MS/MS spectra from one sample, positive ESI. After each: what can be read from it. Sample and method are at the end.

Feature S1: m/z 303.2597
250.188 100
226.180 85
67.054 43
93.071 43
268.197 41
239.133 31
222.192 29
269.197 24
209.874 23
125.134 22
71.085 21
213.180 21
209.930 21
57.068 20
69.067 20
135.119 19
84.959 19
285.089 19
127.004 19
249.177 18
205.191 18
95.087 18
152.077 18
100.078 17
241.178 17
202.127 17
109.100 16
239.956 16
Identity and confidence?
Low-mass fragments fit 95.087 C7H11+, 93.071 C7H9+, 71.085 C5H11+. Elutes at 859 s.

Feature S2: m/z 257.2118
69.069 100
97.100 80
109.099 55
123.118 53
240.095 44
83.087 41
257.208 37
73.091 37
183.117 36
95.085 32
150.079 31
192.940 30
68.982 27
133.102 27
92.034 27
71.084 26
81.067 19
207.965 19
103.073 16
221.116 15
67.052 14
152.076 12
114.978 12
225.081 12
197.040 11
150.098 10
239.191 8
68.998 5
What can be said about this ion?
C15H29O3+; most likely C15H28O3 as [M+H]+. No structure assigned. Some main peaks are unassigned, so the spectrum may be mixed. Elutes at 879 s.

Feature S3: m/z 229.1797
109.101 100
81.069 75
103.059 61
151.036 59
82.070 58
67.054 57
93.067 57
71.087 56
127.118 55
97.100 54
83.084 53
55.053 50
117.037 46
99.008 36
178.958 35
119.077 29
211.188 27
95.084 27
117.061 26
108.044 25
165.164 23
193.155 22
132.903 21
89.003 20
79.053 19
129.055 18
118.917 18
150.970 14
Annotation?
Ion formula probably C13H25O3+. Elutes at 871 s.

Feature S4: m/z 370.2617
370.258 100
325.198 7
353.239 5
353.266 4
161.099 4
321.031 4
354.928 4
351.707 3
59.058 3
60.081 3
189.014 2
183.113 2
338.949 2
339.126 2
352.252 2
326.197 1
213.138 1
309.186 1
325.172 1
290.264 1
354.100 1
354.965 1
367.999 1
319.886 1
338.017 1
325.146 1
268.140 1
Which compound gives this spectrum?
Precursor loses H2O to 352.252. Low-mass fragments fit 60.081 C3H10N+. Elutes at 871 s.

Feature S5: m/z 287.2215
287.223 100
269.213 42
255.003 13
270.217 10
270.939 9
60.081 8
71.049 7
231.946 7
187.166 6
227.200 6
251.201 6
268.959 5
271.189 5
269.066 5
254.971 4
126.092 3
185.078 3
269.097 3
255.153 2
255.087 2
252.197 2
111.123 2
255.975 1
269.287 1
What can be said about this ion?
Ion formula probably C16H31O4+. Elutes at 873 s.
Fragment ions: m/z 71.049 C4H7O+; m/z 227.200 C14H27O2+ loss of C2H4O2; m/z 251.201 C16H27O2+ loss of 2 H2O; m/z 269.213 C16H29O3+ loss of H2O; m/z 271.189 C15H27O4+ loss of CH4; m/z 287.223 C16H31O4+ precursor

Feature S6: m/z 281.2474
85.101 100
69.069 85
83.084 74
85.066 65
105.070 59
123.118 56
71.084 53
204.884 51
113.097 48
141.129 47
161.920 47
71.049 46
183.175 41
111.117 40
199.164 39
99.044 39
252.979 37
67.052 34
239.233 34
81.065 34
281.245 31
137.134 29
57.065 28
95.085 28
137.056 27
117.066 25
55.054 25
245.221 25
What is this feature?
Ion formula probably C18H33O2+. Elutes at 867 s.
Fragment ions: m/z 55.054 C4H7+; m/z 69.069 C5H9+; m/z 71.049 C4H7O+; m/z 85.066 C5H9O+; m/z 85.101 C6H13+; m/z 95.085 C7H11+; m/z 99.044 C5H7O2+; m/z 105.070 C8H9+; m/z 111.117 C8H15+; m/z 113.097 C7H13O+; m/z 123.118 C9H15+; m/z 137.134 C10H17+; m/z 141.129 C9H17O+; m/z 183.175 C12H23O+ loss of C6H10O; m/z 281.245 C18H33O2+ precursor

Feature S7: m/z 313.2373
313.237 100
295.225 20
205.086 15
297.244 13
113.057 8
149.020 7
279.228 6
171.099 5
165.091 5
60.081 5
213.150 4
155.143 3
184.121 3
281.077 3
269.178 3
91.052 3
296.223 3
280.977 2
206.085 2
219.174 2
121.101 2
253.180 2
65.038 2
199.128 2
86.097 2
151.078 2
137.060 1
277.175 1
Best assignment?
Precursor loses H2O to 295.225. Low-mass fragments fit 121.101 C9H13+, 86.097 C5H12N+, 60.081 C3H10N+. Elutes at 857 s.

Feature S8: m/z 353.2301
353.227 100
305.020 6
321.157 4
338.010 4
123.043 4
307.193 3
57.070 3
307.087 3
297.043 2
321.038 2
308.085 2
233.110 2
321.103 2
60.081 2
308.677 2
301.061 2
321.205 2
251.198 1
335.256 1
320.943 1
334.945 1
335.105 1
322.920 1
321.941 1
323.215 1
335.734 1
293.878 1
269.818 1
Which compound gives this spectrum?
Low-mass fragments fit 60.081 C3H10N+, 57.070 C4H9+. Elutes at 856 s.

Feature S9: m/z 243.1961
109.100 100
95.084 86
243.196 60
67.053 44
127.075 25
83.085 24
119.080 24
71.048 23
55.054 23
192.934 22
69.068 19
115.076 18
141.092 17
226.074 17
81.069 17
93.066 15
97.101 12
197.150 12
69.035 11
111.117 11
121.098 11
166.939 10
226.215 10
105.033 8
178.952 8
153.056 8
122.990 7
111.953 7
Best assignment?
Ion formula probably C14H27O3+. Elutes at 866 s.

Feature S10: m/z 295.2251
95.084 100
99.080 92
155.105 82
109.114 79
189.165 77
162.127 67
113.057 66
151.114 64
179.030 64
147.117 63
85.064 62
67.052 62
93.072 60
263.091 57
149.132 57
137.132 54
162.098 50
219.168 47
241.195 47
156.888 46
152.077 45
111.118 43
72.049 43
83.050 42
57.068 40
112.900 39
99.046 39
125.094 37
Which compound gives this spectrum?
Low-mass fragments fit 149.132 C11H17+, 147.117 C11H15+, 111.118 C8H15+. Elutes at 877 s.

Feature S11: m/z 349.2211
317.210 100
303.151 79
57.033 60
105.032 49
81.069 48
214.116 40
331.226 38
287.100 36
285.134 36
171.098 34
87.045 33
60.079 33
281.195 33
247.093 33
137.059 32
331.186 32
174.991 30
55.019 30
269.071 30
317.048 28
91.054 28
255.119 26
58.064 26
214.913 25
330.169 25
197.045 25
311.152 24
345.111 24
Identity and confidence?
Low-mass fragments fit 87.045 C4H7O2+, 58.064 C3H8N+, 57.033 C3H5O+. Elutes at 864 s.

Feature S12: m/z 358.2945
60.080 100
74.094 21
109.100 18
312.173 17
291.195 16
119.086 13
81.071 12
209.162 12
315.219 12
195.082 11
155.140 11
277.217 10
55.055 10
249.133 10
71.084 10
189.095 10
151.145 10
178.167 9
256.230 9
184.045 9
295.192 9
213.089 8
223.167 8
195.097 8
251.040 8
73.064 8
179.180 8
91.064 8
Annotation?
Low-mass fragments fit 119.086 C9H11+, 81.071 C6H9+, 60.080 C3H10N+, 55.055 C4H7+. Formula candidates: C20H40NO4+, score 0.31. Elutes at 866 s.

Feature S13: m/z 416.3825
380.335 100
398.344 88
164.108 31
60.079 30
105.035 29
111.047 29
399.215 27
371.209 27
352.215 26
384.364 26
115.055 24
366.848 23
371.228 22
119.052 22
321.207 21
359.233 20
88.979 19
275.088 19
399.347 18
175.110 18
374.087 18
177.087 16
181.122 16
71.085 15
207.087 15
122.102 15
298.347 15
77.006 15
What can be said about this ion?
Low-mass fragments fit 164.108 C10H14NO+, 115.055 C9H7+, 71.085 C5H11+. Elutes at 870 s.

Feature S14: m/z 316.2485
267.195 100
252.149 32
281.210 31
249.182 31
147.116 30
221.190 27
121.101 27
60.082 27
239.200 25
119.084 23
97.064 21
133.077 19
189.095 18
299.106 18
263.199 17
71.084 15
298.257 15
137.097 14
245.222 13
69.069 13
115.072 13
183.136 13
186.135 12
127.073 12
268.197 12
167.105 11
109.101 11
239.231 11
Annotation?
Ion formula probably C17H34NO4+. Elutes at 873 s.
Fragment ions: m/z 69.069 C5H9+; m/z 71.084 C5H11+; m/z 97.064 C6H9O+; m/z 109.101 C8H13+; m/z 121.101 C9H13+; m/z 137.097 C9H13O+; m/z 221.190 C15H25O+ loss of C2H9NO3; m/z 239.200 C15H27O2+ loss of C2H7NO2; m/z 263.199 C17H27O2+ loss of 2 H2O + NH3; m/z 267.195 C16H27O3+ loss of CH7NO; m/z 281.210 C17H29O3+ loss of H2O + NH3

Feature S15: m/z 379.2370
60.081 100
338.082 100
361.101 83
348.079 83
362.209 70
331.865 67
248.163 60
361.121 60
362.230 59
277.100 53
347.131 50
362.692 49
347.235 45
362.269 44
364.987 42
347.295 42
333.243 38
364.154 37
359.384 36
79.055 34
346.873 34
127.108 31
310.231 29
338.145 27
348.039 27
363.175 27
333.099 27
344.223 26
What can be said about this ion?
Precursor loses NH3 to 362.209. Low-mass fragments fit 79.055 C6H7+, 60.081 C3H10N+. Elutes at 856 s.

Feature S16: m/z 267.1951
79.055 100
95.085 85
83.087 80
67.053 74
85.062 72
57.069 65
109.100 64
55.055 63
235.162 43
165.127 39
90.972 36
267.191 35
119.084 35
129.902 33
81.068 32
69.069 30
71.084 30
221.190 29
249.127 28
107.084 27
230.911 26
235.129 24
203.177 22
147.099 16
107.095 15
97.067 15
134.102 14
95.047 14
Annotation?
Ion formula probably C16H27O3+. Elutes at 863 s.
Fragment ions: m/z 55.055 C4H7+; m/z 57.069 C4H9+; m/z 67.053 C5H7+; m/z 69.069 C5H9+; m/z 79.055 C6H7+; m/z 83.087 C6H11+; m/z 95.085 C7H11+; m/z 109.100 C8H13+; m/z 165.127 C11H17O+; m/z 221.190 C15H25O+ loss of CH2O2

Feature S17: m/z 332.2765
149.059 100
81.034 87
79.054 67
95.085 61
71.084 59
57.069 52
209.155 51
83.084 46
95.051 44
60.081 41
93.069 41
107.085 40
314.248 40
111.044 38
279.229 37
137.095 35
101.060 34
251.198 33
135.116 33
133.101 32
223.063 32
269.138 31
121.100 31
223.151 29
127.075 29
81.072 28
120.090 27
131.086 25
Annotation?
Low-mass fragments fit 131.086 C10H11+, 95.085 C7H11+, 83.084 C6H11+, 81.034 C5H5O+, 60.081 C3H10N+, 57.069 C4H9+. Elutes at 865 s.

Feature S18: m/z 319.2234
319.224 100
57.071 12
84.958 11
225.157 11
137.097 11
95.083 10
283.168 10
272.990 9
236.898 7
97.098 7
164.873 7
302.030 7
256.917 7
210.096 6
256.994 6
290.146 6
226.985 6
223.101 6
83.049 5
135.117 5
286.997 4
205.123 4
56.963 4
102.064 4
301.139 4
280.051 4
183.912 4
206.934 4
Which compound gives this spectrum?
Low-mass fragments fit 137.097 C9H13O+, 135.117 C10H15+, 57.071 C4H9+. Elutes at 874 s.

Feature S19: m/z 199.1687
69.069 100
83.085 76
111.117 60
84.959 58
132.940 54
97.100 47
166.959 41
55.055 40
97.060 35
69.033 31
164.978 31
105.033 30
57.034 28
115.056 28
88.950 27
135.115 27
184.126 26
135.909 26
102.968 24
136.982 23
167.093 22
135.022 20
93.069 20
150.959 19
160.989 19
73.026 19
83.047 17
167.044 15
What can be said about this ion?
Ion formula probably C12H23O2+. Some main peaks are unassigned, so the spectrum may be mixed. Elutes at 856 s.

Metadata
Acquired on: 6545 Q-TOF LC/MS
Run type: blank
Project: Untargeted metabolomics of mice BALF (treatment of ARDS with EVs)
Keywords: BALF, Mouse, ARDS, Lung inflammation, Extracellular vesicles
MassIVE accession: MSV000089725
